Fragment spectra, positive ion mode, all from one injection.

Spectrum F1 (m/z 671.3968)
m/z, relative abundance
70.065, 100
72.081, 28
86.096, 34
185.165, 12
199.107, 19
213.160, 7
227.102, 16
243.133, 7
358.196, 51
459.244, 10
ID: Ion C31H55N6O10+, likely [M+H]+ of C31H54N6O10; structure open. Estimated probability 0.82. Observed at 4.3 min.
Annotated peaks: m/z 459.244 C20H35N4O8+ | m/z 358.196 C16H28N3O6+ | m/z 243.133 C11H19N2O4+ | m/z 227.102 C10H15N2O4+ | m/z 213.160 C11H21N2O2+ | m/z 199.107 C9H15N2O3+ | m/z 185.165 C10H21N2O+ | m/z 86.096 C5H12N+ | m/z 72.081 C4H10N+ | m/z 70.065 C4H8N+

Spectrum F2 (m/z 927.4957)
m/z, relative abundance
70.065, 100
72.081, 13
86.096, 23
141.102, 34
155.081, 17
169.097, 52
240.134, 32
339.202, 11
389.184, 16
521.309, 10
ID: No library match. No confident formula. Fragments with one fitting formula: 169.097 C8H13N2O2+, 155.081 C7H11N2O2+, 141.102 C7H13N2O+, 86.096 C5H12N+, 72.081 C4H10N+, 70.065 C4H8N+. Possible markers: 86.096 (leucine or isoleucine immonium), 70.065 (proline immonium). Observed at 4.4 min.

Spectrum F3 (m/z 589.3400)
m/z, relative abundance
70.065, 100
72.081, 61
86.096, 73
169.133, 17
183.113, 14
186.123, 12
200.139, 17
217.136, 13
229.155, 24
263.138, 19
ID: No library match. No confident formula. Fragments with one fitting formula: 169.133 C9H17N2O+, 86.096 C5H12N+, 72.081 C4H10N+, 70.065 C4H8N+. Possible markers: 86.096 (leucine or isoleucine immonium), 70.065 (proline immonium). Observed at 4.4 min.

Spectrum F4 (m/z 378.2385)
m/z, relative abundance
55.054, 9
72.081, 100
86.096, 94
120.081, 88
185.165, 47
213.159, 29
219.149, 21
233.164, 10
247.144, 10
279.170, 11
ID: Tentatively Val-Ile-Phe, CCC(C)C(NC(=O)C(N)C(C)C)C(=O)NC(Cc1ccccc1)C(=O)O or a related isomer (C20H31N3O4, [M+H]+). Likely class: Polypeptides. Estimated probability 0.52. Observed at 4.4 min.
Annotated peaks: m/z 279.170 C15H23N2O3+ | m/z 247.144 C14H19N2O2+ | m/z 233.164 C14H21N2O+ | m/z 219.149 C13H19N2O+ | m/z 213.159 C11H21N2O2+ | m/z 185.165 C10H21N2O+ | m/z 120.081 C8H10N+ | m/z 86.096 C5H12N+ | m/z 72.081 C4H10N+ | m/z 55.054 C4H7+
Chance of each structure for C20H31N3O4 [M+H]+: Val-Leu-Phe, CC(C)CC(NC(=O)C(N)C(C)C)C(=O)NC(Cc1ccccc1)C(=O)O, p=19% | Val-Ile-Phe, CCC(C)C(NC(=O)C(N)C(C)C)C(=O)NC(Cc1ccccc1)C(=O)O, p=8% | not listed, p=73%

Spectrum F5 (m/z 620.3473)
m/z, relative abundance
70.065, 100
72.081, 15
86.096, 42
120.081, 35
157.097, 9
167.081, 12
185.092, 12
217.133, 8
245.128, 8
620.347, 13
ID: Tentative composition C30H47N6O8+. The selected precursor is its M+1 isotope peak. Estimated probability 0.58. Observed at 4.4 min.

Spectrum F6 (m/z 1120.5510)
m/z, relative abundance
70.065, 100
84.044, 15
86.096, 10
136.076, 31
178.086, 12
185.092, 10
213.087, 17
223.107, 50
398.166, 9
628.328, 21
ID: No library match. No confident formula. Fragments with one fitting formula: 136.076 C8H10NO+, 86.096 C5H12N+, 84.044 C4H6NO+, 70.065 C4H8N+. Possible markers: 136.076 (tyrosine immonium), 70.065 (proline immonium). Observed at 4.4 min.

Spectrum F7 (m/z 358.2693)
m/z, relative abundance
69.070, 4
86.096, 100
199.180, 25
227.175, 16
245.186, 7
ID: Ion C18H36N3O4+, likely [M+H]+ of C18H35N3O4; structure open. Estimated probability 0.99. Observed at 4.4 min.
Annotated peaks: m/z 245.186 C12H25N2O3+ | m/z 227.175 C12H23N2O2+ | m/z 199.180 C11H23N2O+ | m/z 86.096 C5H12N+ | m/z 69.070 C5H9+
Chance of each structure for C18H35N3O4 [M+H]+: Leu-leu-leu, CC(C)CC(N)C(=O)NC(CC(C)C)C(=O)NC(CC(C)C)C(=O)O, p=15% | Ile-Ile-Ile, CCC(C)C(N)C(=O)NC(C(=O)NC(C(=O)O)C(C)CC)C(C)CC, p=4% | not listed, p=81%

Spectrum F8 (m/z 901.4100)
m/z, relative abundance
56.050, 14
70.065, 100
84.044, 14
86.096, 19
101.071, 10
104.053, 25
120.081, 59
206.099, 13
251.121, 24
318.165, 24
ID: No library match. No confident formula. Fragments with one fitting formula: 120.081 C8H10N+, 101.071 C4H9N2O+, 86.096 C5H12N+, 84.044 C4H6NO+, 70.065 C4H8N+, 56.050 C3H6N+. Possible markers: 120.081 (phenylalanine immonium), 86.096 (leucine or isoleucine immonium), 70.065 (proline immonium). Observed at 4.4 min.

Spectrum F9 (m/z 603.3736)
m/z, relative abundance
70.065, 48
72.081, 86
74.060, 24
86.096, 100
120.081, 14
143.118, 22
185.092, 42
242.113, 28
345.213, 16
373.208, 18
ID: Tentative composition C27H51N6O9+. Estimated probability 0.62. Observed at 4.4 min.
Annotated peaks: m/z 373.208 C16H29N4O6+ | m/z 345.213 C15H29N4O5+ | m/z 242.113 C10H16N3O4+ | m/z 185.092 C8H13N2O3+ | m/z 143.118 C7H15N2O+ | m/z 120.081 C8H10N+ | m/z 86.096 C5H12N+ | m/z 74.060 C3H8NO+ | m/z 72.081 C4H10N+ | m/z 70.065 C4H8N+

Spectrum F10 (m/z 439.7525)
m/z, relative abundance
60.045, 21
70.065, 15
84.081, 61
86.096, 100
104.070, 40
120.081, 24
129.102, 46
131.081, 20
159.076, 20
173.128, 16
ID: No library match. No confident formula. Fragments with one fitting formula: 173.128 C8H17N2O2+, 159.076 C6H11N2O3+, 131.081 C5H11N2O2+, 129.102 C6H13N2O+, 120.081 C8H10N+, 104.070 C4H10NO2+, 86.096 C5H12N+, 84.081 C5H10N+, 70.065 C4H8N+, 60.045 C2H6NO+. Possible markers: 120.081 (phenylalanine immonium), 86.096 (leucine or isoleucine immonium), 84.081 (lysine or pipecolate immonium). Observed at 4.4 min.

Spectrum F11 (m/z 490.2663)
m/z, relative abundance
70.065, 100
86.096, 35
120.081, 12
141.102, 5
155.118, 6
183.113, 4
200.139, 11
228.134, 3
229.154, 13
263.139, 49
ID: Composition C24H36N5O6+; not identified further. A better scan would help confirm this. Estimated probability 0.92. Observed at 4.4 min.
Annotated peaks: m/z 263.139 C14H19N2O3+ | m/z 229.154 C11H21N2O3+ | m/z 200.139 C9H18N3O2+ | m/z 155.118 C8H15N2O+ | m/z 141.102 C7H13N2O+ | m/z 120.081 C8H10N+ | m/z 86.096 C5H12N+ | m/z 70.065 C4H8N+

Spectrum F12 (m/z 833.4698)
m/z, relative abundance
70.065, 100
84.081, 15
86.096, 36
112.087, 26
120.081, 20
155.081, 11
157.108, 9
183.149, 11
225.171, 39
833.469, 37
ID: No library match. No confident formula. Fragments with one fitting formula: 157.108 C6H13N4O+, 155.081 C7H11N2O2+, 120.081 C8H10N+, 112.087 C5H10N3+, 86.096 C5H12N+, 84.081 C5H10N+, 70.065 C4H8N+. Possible markers: 120.081 (phenylalanine immonium), 86.096 (leucine or isoleucine immonium), 84.081 (lysine or pipecolate immonium). Observed at 4.4 min.

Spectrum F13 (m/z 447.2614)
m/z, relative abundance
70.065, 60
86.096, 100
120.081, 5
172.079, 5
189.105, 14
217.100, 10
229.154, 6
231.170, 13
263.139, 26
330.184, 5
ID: Tentative composition C20H39N4O5S+. Estimated probability 0.63. Observed at 4.4 min.
Annotated peaks: m/z 330.184 C15H28N3O3S+ | m/z 231.170 C11H23N2O3+ | m/z 229.154 C11H21N2O3+ | m/z 189.105 C8H17N2OS+ | m/z 172.079 C8H14NOS+ | m/z 120.081 C8H10N+ | m/z 86.096 C5H12N+ | m/z 70.065 C4H8N+

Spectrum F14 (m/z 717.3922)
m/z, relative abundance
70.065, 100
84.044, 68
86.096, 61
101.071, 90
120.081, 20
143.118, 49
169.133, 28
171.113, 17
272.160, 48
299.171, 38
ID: Ion C34H53N8O9+, likely [M+H]+ of C34H52N8O9; structure open. Estimated probability 0.73. Observed at 4.5 min.
Annotated peaks: m/z 299.171 C13H23N4O4+ | m/z 272.160 C12H22N3O4+ | m/z 171.113 C8H15N2O2+ | m/z 169.133 C9H17N2O+ | m/z 143.118 C7H15N2O+ | m/z 120.081 C8H10N+ | m/z 101.071 C4H9N2O+ | m/z 86.096 C5H12N+ | m/z 84.044 C4H6NO+ | m/z 70.065 C4H8N+

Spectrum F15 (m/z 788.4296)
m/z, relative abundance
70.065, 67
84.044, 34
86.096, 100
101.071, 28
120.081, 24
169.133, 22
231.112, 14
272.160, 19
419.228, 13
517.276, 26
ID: Ion C37H58N9O10+, likely [M+H]+ of C37H57N9O10; structure open. Likely class: Polypeptides. Estimated probability 0.80. Observed at 4.5 min.
Annotated peaks: m/z 272.160 C12H22N3O4+ | m/z 231.112 C13H15N2O2+ | m/z 169.133 C9H17N2O+ | m/z 120.081 C8H10N+ | m/z 101.071 C4H9N2O+ | m/z 86.096 C5H12N+ | m/z 84.044 C4H6NO+ | m/z 70.065 C4H8N+

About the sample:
Sample origin: Mus musculus
Acquired on: Q Exactive
Preparation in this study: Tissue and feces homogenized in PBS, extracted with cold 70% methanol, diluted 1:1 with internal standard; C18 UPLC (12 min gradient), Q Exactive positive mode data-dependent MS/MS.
Run details: material: duodenum; genotype: wild type; extract: 70% methanol
Dataset: BAAT knockout mouse metabolome
Keywords: Mouse, bile acid, BAAT
Repository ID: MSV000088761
